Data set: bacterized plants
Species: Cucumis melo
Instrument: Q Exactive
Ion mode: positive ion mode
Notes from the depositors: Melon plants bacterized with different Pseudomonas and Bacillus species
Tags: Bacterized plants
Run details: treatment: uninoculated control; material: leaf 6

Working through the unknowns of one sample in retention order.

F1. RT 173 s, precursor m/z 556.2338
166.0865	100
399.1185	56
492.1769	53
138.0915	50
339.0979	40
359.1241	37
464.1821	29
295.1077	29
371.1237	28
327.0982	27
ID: Small ions: 138.0915 C8H12NO+.

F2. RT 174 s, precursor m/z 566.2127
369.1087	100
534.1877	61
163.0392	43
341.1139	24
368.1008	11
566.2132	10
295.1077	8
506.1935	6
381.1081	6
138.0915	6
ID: Precursor loses CH4O to 534.1877. Small ions: 138.0915 C8H12NO+.

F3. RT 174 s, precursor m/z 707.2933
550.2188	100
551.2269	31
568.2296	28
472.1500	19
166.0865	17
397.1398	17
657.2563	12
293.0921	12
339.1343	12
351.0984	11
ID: Ion C36H43N4O11+, likely [M+H]+ of C36H42N4O11; structure open. (p = 0.75)

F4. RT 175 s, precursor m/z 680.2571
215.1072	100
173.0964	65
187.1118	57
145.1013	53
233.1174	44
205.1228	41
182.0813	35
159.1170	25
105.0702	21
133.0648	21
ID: Small ions: 159.1170 C12H15+, 145.1013 C11H13+, 105.0702 C8H9+. Tentative formulas, best first: C32H42NO15+ 0.25.

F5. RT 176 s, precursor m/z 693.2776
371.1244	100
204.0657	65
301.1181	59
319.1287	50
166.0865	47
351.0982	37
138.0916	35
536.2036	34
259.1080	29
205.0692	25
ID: Ion C35H41N4O11+, likely [M+H]+ of C35H40N4O11; structure open. (p = 0.74)

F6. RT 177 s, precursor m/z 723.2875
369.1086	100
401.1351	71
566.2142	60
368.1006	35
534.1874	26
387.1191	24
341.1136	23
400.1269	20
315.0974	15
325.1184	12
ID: Unassigned.

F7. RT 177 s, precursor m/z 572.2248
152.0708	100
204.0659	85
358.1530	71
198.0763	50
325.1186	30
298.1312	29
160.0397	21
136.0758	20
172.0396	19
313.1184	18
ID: Small ions: 152.0708 C8H10NO2+, 136.0758 C8H10NO+. Often a marker: 136.0758 (tyrosine immonium); isomers are possible. Tentative formulas, best first: C28H34N3O10+ 0.17.

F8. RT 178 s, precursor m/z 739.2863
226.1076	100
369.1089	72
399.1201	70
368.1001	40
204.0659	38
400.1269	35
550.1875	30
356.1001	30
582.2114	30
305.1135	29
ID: Unknown.

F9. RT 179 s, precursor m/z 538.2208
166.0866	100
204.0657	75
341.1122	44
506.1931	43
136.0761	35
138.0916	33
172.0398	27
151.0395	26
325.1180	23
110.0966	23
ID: Precursor loses CH4O to 506.1931. Ion C28H32N3O8+, likely [M+H]+ of C28H31N3O8; structure open. (p = 0.78)

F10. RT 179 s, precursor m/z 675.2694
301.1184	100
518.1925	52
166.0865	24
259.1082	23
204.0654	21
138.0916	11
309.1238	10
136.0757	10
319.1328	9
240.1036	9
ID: Small ions: 138.0916 C8H12NO+, 136.0757 C8H10NO+.

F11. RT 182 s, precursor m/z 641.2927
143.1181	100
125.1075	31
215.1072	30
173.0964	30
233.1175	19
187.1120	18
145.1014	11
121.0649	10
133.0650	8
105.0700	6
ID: Small ions: 145.1014 C11H13+, 143.1181 C7H15N2O+, 125.1075 C7H13N2+. Tentative formulas, best first: C30H45N2O13+ 0.47.

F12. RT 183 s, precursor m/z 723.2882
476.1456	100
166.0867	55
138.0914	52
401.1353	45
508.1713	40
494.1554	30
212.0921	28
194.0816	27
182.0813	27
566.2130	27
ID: Small ions: 166.0867 C9H12NO2+, 138.0914 C8H12NO+.

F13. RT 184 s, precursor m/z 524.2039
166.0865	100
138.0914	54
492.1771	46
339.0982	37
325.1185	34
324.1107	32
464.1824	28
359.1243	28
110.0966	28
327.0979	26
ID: Precursor loses CH4O to 492.1771, C2H4O2 to 464.1824. Ion C27H30N3O8+, likely [M+H]+ of C27H29N3O8; structure open. (p = 0.83)

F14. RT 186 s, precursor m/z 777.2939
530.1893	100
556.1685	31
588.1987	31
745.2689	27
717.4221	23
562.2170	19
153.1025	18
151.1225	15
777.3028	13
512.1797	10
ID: Precursor loses CH4O to 745.2689. Small ions: 153.1025 C8H13N2O+, 151.1225 C9H15N2+.

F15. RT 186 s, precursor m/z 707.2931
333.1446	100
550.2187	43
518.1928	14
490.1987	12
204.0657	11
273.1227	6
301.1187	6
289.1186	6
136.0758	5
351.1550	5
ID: Ion C36H43N4O11+, likely [M+H]+ of C36H42N4O11; structure open. This scan alone may not settle the call. (p = 0.71)

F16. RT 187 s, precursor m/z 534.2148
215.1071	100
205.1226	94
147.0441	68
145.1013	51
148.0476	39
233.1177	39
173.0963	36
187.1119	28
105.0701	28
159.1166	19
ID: Small ions: 159.1166 C12H15+, 145.1013 C11H13+, 105.0701 C8H9+.

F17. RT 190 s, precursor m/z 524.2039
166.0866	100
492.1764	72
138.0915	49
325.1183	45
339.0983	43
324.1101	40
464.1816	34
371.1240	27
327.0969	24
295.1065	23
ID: Precursor loses CH4O to 492.1764, C2H4O2 to 464.1816. Ion C27H30N3O8+, likely [M+H]+ of C27H29N3O8; structure open. (p = 0.82)

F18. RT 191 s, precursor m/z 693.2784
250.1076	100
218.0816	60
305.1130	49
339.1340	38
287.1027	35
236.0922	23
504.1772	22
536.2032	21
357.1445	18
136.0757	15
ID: Tentative composition C35H41N4O11+. This ion alone may not settle the call. (p = 0.78)

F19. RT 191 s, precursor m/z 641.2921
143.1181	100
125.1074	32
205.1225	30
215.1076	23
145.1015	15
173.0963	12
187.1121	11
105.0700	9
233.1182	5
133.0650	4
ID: Small ions: 145.1015 C11H13+, 143.1181 C7H15N2O+, 125.1074 C7H13N2+. Tentative formulas, best first: C30H45N2O13+ 0.39.

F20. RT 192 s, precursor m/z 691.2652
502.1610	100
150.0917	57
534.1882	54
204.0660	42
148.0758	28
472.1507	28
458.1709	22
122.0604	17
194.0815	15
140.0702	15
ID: Small ions: 150.0917 C9H12NO+, 122.0604 C7H8NO+.

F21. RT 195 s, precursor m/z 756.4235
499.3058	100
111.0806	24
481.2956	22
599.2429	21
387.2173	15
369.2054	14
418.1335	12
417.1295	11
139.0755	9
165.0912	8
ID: Small ions: 111.0806 C7H11O+.

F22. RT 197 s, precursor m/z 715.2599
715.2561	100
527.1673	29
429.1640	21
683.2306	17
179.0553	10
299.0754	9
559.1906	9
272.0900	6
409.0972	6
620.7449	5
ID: Tentative composition C35H40N4NaO11+. (p = 0.50)

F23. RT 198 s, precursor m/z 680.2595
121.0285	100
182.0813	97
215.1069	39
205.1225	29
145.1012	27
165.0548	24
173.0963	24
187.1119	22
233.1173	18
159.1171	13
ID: Small ions: 159.1171 C12H15+, 145.1012 C11H13+.

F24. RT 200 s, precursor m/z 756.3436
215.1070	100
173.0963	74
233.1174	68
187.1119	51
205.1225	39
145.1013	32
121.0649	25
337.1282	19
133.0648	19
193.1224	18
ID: Tentative composition C36H54NO16+. (p = 0.57)

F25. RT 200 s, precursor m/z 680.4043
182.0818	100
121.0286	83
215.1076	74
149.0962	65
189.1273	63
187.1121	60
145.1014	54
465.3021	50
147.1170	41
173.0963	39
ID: Tentative composition C36H58NO11+. (p = 0.79)

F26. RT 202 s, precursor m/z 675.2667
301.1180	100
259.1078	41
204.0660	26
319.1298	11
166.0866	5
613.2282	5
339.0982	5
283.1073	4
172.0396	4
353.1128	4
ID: Ion C35H39N4O10+, likely [M+H]+ of C35H38N4O10; structure open. This scan alone may not settle the call. (p = 0.84)

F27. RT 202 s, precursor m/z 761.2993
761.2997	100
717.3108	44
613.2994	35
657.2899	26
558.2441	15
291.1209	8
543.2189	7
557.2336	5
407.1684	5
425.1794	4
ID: Precursor loses CO2 to 717.3108. Ion C36H50NaO16+, likely [M+Na]+ of C36H50O16; structure open. (p = 0.88)

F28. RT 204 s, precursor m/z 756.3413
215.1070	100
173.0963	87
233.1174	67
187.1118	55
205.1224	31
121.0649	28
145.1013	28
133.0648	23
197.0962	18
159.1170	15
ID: Tentative composition C36H54NO16+. (p = 0.57)

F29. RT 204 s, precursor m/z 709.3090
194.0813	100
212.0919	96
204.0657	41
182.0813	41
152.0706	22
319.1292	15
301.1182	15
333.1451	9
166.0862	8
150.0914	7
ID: Small ions: 152.0706 C8H10NO2+, 150.0914 C9H12NO+.

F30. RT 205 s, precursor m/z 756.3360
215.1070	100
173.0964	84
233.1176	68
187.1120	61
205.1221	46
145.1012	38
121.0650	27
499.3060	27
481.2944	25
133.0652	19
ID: Small ions: 145.1012 C11H13+, 121.0650 C8H9O+. Tentative formulas, best first: C36H55NO14P+ 0.10.

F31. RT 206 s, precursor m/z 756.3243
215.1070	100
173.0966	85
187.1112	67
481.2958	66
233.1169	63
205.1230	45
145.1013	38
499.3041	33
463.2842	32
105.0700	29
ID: Small ions: 145.1013 C11H13+, 105.0700 C8H9+. Tentative formulas, best first: C39H50NO14+ 0.40.

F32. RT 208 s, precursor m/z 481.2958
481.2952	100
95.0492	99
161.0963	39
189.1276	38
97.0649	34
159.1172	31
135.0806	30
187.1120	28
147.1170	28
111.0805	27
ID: The ion is C30H41O5+. Class: Steroids and steroid derivatives. This scan alone may not settle the call. (p = 0.98)

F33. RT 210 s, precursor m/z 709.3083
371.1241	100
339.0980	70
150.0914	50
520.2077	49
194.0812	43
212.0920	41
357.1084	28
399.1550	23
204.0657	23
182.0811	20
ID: Small ions: 150.0914 C9H12NO+.

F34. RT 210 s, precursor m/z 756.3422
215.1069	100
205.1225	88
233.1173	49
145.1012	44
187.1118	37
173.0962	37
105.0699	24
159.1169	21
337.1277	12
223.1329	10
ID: Tentative composition C36H54NO16+. (p = 0.57)
